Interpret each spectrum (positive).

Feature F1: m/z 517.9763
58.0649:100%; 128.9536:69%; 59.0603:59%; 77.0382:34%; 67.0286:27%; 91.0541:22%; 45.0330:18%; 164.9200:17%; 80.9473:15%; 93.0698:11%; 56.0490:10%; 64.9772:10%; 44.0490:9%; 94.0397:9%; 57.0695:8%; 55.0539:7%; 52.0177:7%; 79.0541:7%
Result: Low-mass fragments fit 94.0397 C4H4N3+, 93.0698 C7H9+, 91.0541 C7H7+, 79.0541 C6H7+, 77.0382 C6H5+, 59.0603 C2H7N2+, 58.0649 C3H8N+, 57.0695 C4H9+, 55.0539 C4H7+, 44.0490 C2H6N+. Often a marker: 91.0541 (benzyl or tropylium); isomers are possible. RT = 2.4 min

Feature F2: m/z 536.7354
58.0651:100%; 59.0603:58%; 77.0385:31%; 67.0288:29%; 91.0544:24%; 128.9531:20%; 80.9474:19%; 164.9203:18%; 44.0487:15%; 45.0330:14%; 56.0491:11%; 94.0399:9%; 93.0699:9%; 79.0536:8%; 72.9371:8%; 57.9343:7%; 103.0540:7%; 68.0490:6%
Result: Low-mass fragments fit 103.0540 C8H7+, 94.0399 C4H4N3+, 93.0699 C7H9+, 91.0544 C7H7+, 77.0385 C6H5+, 67.0288 C3H3N2+, 59.0603 C2H7N2+, 58.0651 C3H8N+, 56.0491 C3H6N+. Often a marker: 91.0544 (benzyl or tropylium); isomers are possible. RT = 2.8 min

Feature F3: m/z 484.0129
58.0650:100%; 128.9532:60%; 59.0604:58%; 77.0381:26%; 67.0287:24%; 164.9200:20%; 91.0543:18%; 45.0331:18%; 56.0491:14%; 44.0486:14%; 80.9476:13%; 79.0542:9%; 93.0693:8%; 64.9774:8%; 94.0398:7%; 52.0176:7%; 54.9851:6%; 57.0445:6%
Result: Low-mass fragments fit 94.0398 C4H4N3+, 91.0543 C7H7+, 79.0542 C6H7+, 67.0287 C3H3N2+, 59.0604 C2H7N2+, 58.0650 C3H8N+, 57.0445 C2H5N2+, 56.0491 C3H6N+, 45.0331 C2H5O+. Often a marker: 91.0543 (benzyl or tropylium); isomers are possible. RT = 2.5 min

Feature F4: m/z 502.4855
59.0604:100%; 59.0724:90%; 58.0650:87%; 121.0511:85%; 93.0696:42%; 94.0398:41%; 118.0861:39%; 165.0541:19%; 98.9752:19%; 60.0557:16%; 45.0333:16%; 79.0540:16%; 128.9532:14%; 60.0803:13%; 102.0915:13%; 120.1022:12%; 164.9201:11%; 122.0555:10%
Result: Low-mass fragments fit 120.1022 C5H14NO2+, 118.0861 C5H12NO2+, 102.0915 C5H12NO+, 94.0398 C4H4N3+, 93.0696 C7H9+, 79.0540 C6H7+, 59.0604 C2H7N2+, 58.0650 C3H8N+, 45.0333 C2H5O+. RT = 2.8 min

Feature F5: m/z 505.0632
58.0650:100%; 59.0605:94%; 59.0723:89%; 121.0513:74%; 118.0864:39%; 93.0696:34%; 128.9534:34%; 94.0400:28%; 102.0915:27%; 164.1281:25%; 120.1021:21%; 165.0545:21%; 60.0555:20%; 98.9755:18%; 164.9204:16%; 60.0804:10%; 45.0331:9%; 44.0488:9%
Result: Low-mass fragments fit 164.1281 C7H18NO3+, 120.1021 C5H14NO2+, 118.0864 C5H12NO2+, 102.0915 C5H12NO+, 94.0400 C4H4N3+, 93.0696 C7H9+, 60.0804 C3H10N+, 59.0605 C2H7N2+, 58.0650 C3H8N+, 45.0331 C2H5O+. RT = 2.5 min

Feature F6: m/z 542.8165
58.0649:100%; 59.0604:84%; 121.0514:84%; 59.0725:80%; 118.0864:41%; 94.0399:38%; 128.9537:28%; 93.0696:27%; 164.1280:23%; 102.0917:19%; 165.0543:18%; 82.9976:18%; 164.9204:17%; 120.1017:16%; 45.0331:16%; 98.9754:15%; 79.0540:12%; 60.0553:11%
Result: Low-mass fragments fit 164.1280 C7H18NO3+, 120.1017 C5H14NO2+, 118.0864 C5H12NO2+, 102.0917 C5H12NO+, 94.0399 C4H4N3+, 93.0696 C7H9+, 79.0540 C6H7+, 59.0604 C2H7N2+, 58.0649 C3H8N+, 45.0331 C2H5O+. RT = 2.5 min

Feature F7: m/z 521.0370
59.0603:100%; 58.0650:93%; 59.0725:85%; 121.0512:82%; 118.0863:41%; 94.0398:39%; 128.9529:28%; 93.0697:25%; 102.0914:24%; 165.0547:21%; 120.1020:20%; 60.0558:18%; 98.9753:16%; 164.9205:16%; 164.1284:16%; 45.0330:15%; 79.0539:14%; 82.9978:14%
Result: Low-mass fragments fit 164.1284 C7H18NO3+, 120.1020 C5H14NO2+, 118.0863 C5H12NO2+, 102.0914 C5H12NO+, 94.0398 C4H4N3+, 93.0697 C7H9+, 79.0539 C6H7+, 59.0603 C2H7N2+, 58.0650 C3H8N+. RT = 2.5 min

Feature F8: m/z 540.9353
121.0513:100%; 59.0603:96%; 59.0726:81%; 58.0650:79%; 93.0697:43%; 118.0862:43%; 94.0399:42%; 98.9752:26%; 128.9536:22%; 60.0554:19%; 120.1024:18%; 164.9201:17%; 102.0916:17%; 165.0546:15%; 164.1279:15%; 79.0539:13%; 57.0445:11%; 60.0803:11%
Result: Low-mass fragments fit 164.1279 C7H18NO3+, 120.1024 C5H14NO2+, 118.0862 C5H12NO2+, 102.0916 C5H12NO+, 94.0399 C4H4N3+, 93.0697 C7H9+, 79.0539 C6H7+, 59.0603 C2H7N2+, 58.0650 C3H8N+, 57.0445 C2H5N2+. RT = 2.6 min

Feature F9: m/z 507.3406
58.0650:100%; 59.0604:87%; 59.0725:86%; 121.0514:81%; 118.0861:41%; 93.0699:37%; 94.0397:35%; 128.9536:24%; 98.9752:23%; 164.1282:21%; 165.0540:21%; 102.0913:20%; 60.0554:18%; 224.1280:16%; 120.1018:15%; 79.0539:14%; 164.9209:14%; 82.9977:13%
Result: Low-mass fragments fit 164.1282 C7H18NO3+, 120.1018 C5H14NO2+, 118.0861 C5H12NO2+, 102.0913 C5H12NO+, 94.0397 C4H4N3+, 93.0699 C7H9+, 79.0539 C6H7+, 59.0604 C2H7N2+, 58.0650 C3H8N+. RT = 2.6 min

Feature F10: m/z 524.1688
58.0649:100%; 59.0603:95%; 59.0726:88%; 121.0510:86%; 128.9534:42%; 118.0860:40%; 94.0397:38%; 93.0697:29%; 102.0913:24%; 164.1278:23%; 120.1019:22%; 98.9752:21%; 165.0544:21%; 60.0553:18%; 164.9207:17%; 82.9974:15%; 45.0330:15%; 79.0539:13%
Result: Low-mass fragments fit 164.1278 C7H18NO3+, 120.1019 C5H14NO2+, 118.0860 C5H12NO2+, 102.0913 C5H12NO+, 94.0397 C4H4N3+, 93.0697 C7H9+, 79.0539 C6H7+, 59.0603 C2H7N2+, 58.0649 C3H8N+. RT = 2.5 min

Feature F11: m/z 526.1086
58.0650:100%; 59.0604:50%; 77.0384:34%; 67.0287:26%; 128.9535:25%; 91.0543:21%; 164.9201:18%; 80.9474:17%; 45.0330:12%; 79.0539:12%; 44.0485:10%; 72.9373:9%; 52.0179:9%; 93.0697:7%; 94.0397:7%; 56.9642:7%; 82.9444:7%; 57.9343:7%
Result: Low-mass fragments fit 94.0397 C4H4N3+, 93.0697 C7H9+, 91.0543 C7H7+, 79.0539 C6H7+, 77.0384 C6H5+, 67.0287 C3H3N2+, 59.0604 C2H7N2+, 58.0650 C3H8N+, 52.0179 C3H2N+. Often a marker: 91.0543 (benzyl or tropylium); isomers are possible. RT = 2.7 min

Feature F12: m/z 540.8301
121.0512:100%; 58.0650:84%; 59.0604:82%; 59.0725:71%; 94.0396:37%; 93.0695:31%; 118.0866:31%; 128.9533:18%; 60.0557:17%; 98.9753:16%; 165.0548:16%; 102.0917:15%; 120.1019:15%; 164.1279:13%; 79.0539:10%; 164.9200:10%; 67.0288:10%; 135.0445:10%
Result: Low-mass fragments fit 164.1279 C7H18NO3+, 120.1019 C5H14NO2+, 118.0866 C5H12NO2+, 102.0917 C5H12NO+, 94.0396 C4H4N3+, 93.0695 C7H9+, 79.0539 C6H7+, 67.0288 C3H3N2+, 59.0604 C2H7N2+, 58.0650 C3H8N+. RT = 2.6 min

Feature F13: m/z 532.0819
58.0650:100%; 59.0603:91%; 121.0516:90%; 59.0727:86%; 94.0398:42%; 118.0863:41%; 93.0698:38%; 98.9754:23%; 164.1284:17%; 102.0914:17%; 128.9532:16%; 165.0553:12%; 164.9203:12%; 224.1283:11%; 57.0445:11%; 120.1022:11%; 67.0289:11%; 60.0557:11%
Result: Low-mass fragments fit 164.1284 C7H18NO3+, 120.1022 C5H14NO2+, 118.0863 C5H12NO2+, 102.0914 C5H12NO+, 94.0398 C4H4N3+, 93.0698 C7H9+, 67.0289 C3H3N2+, 59.0603 C2H7N2+, 58.0650 C3H8N+, 57.0445 C2H5N2+. RT = 2.7 min

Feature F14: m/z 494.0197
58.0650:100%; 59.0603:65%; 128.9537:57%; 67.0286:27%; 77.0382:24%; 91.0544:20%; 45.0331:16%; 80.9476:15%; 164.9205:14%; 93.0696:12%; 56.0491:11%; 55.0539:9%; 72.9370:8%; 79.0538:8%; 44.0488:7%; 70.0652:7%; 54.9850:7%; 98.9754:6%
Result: Low-mass fragments fit 93.0696 C7H9+, 91.0544 C7H7+, 77.0382 C6H5+, 70.0652 C4H8N+, 67.0286 C3H3N2+, 59.0603 C2H7N2+, 58.0650 C3H8N+, 56.0491 C3H6N+, 55.0539 C4H7+, 45.0331 C2H5O+. Often a marker: 91.0544 (benzyl or tropylium); isomers are possible. RT = 2.5 min

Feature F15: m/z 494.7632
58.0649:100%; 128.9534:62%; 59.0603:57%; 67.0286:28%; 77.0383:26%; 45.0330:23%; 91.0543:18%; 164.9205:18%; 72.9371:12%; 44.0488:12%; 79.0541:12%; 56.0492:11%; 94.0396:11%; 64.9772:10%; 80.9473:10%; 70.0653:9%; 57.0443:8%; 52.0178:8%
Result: Low-mass fragments fit 94.0396 C4H4N3+, 91.0543 C7H7+, 79.0541 C6H7+, 77.0383 C6H5+, 70.0653 C4H8N+, 67.0286 C3H3N2+, 59.0603 C2H7N2+, 58.0649 C3H8N+, 57.0443 C2H5N2+, 56.0492 C3H6N+, 52.0178 C3H2N+. Often a marker: 91.0543 (benzyl or tropylium); isomers are possible. RT = 2.5 min

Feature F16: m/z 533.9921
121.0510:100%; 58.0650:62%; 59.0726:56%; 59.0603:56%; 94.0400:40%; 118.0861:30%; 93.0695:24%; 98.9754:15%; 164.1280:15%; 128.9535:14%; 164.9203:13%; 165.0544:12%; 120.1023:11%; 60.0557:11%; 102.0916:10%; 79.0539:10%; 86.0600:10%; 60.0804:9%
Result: Low-mass fragments fit 164.1280 C7H18NO3+, 120.1023 C5H14NO2+, 118.0861 C5H12NO2+, 102.0916 C5H12NO+, 94.0400 C4H4N3+, 93.0695 C7H9+, 86.0600 C4H8NO+, 79.0539 C6H7+, 60.0804 C3H10N+, 59.0603 C2H7N2+, 58.0650 C3H8N+. RT = 2.6 min

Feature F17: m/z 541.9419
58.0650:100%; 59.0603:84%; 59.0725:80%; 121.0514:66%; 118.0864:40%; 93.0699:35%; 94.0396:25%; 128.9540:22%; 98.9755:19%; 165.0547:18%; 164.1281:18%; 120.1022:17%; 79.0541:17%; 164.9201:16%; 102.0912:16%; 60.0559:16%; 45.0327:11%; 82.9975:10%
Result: Low-mass fragments fit 164.1281 C7H18NO3+, 120.1022 C5H14NO2+, 118.0864 C5H12NO2+, 102.0912 C5H12NO+, 94.0396 C4H4N3+, 93.0699 C7H9+, 79.0541 C6H7+, 59.0603 C2H7N2+, 58.0650 C3H8N+. RT = 2.6 min

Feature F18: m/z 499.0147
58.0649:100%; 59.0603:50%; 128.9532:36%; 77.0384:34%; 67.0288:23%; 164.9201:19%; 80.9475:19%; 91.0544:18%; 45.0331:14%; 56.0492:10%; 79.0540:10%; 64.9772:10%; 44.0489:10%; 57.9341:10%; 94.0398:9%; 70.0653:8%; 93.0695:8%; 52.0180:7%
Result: Low-mass fragments fit 94.0398 C4H4N3+, 93.0695 C7H9+, 91.0544 C7H7+, 79.0540 C6H7+, 77.0384 C6H5+, 70.0653 C4H8N+, 67.0288 C3H3N2+, 59.0603 C2H7N2+, 58.0649 C3H8N+, 56.0492 C3H6N+, 52.0180 C3H2N+, 45.0331 C2H5O+. Often a marker: 91.0544 (benzyl or tropylium); isomers are possible. RT = 2.6 min

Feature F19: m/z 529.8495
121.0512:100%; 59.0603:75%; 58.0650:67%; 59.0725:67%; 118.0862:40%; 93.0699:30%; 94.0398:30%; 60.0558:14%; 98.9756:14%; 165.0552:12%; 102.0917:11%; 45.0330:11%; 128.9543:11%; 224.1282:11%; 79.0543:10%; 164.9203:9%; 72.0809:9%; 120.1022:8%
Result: Low-mass fragments fit 120.1022 C5H14NO2+, 118.0862 C5H12NO2+, 102.0917 C5H12NO+, 94.0398 C4H4N3+, 93.0699 C7H9+, 79.0543 C6H7+, 72.0809 C4H10N+, 59.0603 C2H7N2+, 58.0650 C3H8N+. RT = 2.8 min

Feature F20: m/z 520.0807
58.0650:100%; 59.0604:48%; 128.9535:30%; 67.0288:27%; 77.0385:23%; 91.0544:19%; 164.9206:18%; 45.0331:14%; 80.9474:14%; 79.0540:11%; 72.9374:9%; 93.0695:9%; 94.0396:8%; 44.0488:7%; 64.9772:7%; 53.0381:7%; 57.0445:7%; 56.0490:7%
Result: Low-mass fragments fit 93.0695 C7H9+, 91.0544 C7H7+, 79.0540 C6H7+, 77.0385 C6H5+, 67.0288 C3H3N2+, 59.0604 C2H7N2+, 58.0650 C3H8N+, 57.0445 C2H5N2+, 45.0331 C2H5O+. Often a marker: 91.0544 (benzyl or tropylium); isomers are possible. RT = 2.7 min

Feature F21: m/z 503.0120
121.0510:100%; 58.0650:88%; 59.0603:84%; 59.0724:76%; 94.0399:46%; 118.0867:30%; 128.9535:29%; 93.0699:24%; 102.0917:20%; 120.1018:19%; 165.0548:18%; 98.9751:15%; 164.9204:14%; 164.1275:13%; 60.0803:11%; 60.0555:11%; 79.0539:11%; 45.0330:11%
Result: Low-mass fragments fit 120.1018 C5H14NO2+, 118.0867 C5H12NO2+, 102.0917 C5H12NO+, 94.0399 C4H4N3+, 93.0699 C7H9+, 79.0539 C6H7+, 59.0603 C2H7N2+, 58.0650 C3H8N+. RT = 2.5 min

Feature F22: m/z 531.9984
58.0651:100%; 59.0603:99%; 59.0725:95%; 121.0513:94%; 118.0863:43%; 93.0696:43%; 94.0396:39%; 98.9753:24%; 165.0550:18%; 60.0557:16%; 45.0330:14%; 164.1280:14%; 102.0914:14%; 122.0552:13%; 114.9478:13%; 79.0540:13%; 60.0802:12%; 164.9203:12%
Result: Low-mass fragments fit 164.1280 C7H18NO3+, 118.0863 C5H12NO2+, 102.0914 C5H12NO+, 94.0396 C4H4N3+, 93.0696 C7H9+, 79.0540 C6H7+, 59.0603 C2H7N2+, 58.0651 C3H8N+. RT = 2.8 min

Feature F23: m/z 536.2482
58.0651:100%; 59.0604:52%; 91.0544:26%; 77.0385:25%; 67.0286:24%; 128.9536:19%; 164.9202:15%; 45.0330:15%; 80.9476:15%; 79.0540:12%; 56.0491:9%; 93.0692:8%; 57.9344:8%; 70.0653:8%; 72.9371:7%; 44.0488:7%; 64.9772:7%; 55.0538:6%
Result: Low-mass fragments fit 91.0544 C7H7+, 79.0540 C6H7+, 77.0385 C6H5+, 70.0653 C4H8N+, 59.0604 C2H7N2+, 58.0651 C3H8N+, 56.0491 C3H6N+, 55.0538 C4H7+. Often a marker: 91.0544 (benzyl or tropylium); isomers are possible. RT = 2.7 min

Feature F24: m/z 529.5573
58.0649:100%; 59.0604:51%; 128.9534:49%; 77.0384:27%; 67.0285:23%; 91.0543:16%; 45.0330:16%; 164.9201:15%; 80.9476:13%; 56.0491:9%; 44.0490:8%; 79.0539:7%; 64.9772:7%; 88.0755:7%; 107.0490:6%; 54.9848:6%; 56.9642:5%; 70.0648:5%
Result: Low-mass fragments fit 107.0490 C7H7O+, 91.0543 C7H7+, 88.0755 C4H10NO+, 79.0539 C6H7+, 77.0384 C6H5+, 70.0648 C4H8N+, 59.0604 C2H7N2+, 58.0649 C3H8N+, 56.0491 C3H6N+. Often a marker: 91.0543 (benzyl or tropylium); isomers are possible. RT = 2.5 min

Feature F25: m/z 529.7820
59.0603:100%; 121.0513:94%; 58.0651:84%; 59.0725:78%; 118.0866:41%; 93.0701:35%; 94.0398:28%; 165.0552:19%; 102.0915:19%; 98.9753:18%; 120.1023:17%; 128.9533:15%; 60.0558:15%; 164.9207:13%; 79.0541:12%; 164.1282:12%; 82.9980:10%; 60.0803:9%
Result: Low-mass fragments fit 164.1282 C7H18NO3+, 120.1023 C5H14NO2+, 118.0866 C5H12NO2+, 102.0915 C5H12NO+, 94.0398 C4H4N3+, 93.0701 C7H9+, 79.0541 C6H7+, 59.0603 C2H7N2+, 58.0651 C3H8N+. RT = 2.7 min

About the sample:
Organism listed for the study: Water
Run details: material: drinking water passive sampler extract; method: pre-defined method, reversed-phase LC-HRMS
